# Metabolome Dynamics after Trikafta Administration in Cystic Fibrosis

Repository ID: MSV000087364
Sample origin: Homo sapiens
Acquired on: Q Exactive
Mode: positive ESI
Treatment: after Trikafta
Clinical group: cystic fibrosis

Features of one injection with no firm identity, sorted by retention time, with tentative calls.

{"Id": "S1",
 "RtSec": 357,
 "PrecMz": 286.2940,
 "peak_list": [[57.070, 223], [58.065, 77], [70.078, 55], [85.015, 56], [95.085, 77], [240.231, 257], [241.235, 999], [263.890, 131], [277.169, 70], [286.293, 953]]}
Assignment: Ion formula probably C17H37N2O+. The selected precursor is its M+1 isotope peak.

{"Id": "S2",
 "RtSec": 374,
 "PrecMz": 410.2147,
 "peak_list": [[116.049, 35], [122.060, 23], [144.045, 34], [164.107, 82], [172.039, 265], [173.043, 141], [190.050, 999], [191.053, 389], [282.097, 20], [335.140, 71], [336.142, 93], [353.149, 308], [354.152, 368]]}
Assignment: Neutral losses: C4H8 to 354.152. Small ions: 164.107 C10H14NO+.

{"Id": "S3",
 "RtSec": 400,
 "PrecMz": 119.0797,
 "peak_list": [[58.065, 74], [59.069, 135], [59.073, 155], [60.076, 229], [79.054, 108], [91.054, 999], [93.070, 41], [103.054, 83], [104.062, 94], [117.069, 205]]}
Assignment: Not annotated.
